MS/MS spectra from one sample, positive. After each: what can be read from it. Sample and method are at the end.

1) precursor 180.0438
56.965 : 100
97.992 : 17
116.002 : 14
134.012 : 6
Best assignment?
Likely calcium adduct ion: CaC6H10N3O+. RT = 8.1 min

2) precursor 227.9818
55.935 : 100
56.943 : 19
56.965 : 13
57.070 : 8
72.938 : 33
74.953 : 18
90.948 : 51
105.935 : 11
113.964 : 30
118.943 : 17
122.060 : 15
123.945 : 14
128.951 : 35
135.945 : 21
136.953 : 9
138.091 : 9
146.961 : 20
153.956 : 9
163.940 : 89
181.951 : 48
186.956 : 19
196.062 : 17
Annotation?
Reads as inorganic or metal-containing ion. RT = 8.2 min

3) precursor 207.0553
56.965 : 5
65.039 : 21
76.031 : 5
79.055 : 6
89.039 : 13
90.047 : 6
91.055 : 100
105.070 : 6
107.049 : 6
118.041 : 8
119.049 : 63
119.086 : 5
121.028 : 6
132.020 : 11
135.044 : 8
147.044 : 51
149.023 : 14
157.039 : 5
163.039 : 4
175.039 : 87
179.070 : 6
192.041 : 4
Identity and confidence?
Fragments with one fitting formula: 119.086 C9H11+, 107.049 C7H7O+, 105.070 C8H9+, 91.055 C7H7+, 89.039 C7H5+, 65.039 C5H5+. Possible markers: 91.055 (benzyl or tropylium). RT = 8.2 min

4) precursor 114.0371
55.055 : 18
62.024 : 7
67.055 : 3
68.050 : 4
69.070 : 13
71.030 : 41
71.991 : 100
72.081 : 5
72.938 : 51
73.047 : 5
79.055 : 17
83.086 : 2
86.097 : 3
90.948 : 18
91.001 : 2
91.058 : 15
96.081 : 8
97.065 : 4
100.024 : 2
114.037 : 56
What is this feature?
Ion formula C5H8NS+; adduct and structure open. A better scan would help confirm this. RT = 8.1 min

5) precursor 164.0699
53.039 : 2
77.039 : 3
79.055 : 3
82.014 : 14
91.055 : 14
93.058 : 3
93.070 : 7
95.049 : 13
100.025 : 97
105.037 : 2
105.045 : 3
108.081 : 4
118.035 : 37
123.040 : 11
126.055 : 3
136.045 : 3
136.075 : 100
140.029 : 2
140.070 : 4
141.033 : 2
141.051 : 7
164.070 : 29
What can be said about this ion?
Ion formula C9H10NO2+; adduct and structure open. Much of the strong signal is not assigned to this ion. RT = 8.1 min

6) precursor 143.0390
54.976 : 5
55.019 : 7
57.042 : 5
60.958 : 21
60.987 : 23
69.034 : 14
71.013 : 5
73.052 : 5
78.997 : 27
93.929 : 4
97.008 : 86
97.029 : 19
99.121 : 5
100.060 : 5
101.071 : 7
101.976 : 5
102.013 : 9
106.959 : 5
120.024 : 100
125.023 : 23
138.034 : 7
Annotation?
Fragments with one fitting formula: 69.034 C4H5O+. RT = 8.2 min

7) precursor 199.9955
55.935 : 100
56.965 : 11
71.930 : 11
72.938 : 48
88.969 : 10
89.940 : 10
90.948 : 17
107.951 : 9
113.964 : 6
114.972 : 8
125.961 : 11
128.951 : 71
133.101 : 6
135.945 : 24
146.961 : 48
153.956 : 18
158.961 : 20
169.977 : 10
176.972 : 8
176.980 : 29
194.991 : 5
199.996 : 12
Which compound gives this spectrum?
Reads as inorganic or metal-containing ion. RT = 8.2 min

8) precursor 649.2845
148.075 : 11 [C9H10NO+]
152.070 : 33 [C8H10NO2+]
194.081 : 12 [C10H12NO3+]
211.122 : 12
222.112 : 11 [C12H16NO3+]
225.102 : 27 [C14H13N2O+]
226.109 : 12 [C14H14N2O+•]
237.102 : 16
238.109 : 16
239.117 : 36
251.117 : 11
253.097 : 36 [C15H13N2O2+]
253.133 : 12
267.112 : 24 [C16H15N2O2+]
281.127 : 21
299.139 : 12 [C17H19N2O3+]
327.133 : 100 [C15H21NO7+•]
339.133 : 13 [C16H21NO7+•]
341.149 : 65 [C16H23NO7+•]
367.128 : 33 [C20H19N2O5+]
482.228 : 89 [C26H32N3O6+]
508.207 : 22 [C27H30N3O7+]
Which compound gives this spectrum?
Tentative composition C34H41N4O9+. RT = 8.1 min

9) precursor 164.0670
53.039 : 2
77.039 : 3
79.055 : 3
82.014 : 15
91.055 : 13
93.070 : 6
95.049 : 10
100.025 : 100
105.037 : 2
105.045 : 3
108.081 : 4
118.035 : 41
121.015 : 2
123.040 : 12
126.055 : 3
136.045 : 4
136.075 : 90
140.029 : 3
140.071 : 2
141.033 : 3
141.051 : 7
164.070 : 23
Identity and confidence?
Fragments with one fitting formula: 95.049 C6H7O+, 93.070 C7H9+, 91.055 C7H7+. RT = 8.1 min

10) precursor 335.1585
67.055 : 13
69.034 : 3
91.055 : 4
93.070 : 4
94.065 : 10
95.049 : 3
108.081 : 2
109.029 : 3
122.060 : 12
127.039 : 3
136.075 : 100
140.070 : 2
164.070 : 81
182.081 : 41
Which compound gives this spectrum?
Candidate ion formulas, none certain: C17H23N2O5+ 0.51. The first would be C17H22N2O5 as [M+H]+. Under C17H23N2O5+: fragments: 182.081 C9H12NO3+, 164.070 C9H10NO2+, 136.075 C8H10NO+, 122.060 C7H8NO+, 94.065 C6H8N+, 91.055 C7H7+, 67.055 C5H7+. RT = 8.1 min

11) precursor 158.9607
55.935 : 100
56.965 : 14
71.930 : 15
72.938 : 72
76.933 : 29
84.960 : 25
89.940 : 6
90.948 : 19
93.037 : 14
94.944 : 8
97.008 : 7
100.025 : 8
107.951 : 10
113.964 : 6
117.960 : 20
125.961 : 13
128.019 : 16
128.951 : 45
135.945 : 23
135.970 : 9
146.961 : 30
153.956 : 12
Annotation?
Reads as inorganic or metal-containing ion. RT = 8.1 min

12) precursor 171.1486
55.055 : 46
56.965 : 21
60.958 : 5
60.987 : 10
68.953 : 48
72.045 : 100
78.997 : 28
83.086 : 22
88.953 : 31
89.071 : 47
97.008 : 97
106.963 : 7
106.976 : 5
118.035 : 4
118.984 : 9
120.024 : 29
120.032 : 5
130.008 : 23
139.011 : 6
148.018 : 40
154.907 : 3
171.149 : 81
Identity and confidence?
Tentatively 3-Cyclohexyl-1,1-dimethylurea, CN(C)C(=O)NC1CCCCC1 (C9H18N2O, [M+H]+). Much of the strong signal is not assigned to this ion. RT = 8.0 min

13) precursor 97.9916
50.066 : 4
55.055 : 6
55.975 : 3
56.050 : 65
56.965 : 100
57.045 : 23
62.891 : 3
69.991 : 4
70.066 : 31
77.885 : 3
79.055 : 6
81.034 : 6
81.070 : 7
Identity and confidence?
Not annotated. RT = 8.2 min

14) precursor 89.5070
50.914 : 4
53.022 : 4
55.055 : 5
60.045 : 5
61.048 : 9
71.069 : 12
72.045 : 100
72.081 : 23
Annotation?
Unknown. RT = 8.2 min

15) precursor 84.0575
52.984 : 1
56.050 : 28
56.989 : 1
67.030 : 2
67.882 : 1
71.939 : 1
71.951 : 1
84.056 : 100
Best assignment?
Ion formula C3H6N3+; adduct and structure open. RT = 8.2 min

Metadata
Sample origin: Arabidopsis thaliana
Acquired on: Q Exactive
Time: 1 h after wounding
Material: leaves
Setting: far-red enriched light
Genotype: wild type (Col)
Method: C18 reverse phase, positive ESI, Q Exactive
Treatment: wounding
Extract: methanol-water (1:1)
Dataset: Athaliana WT mutant 0-6h positive mode
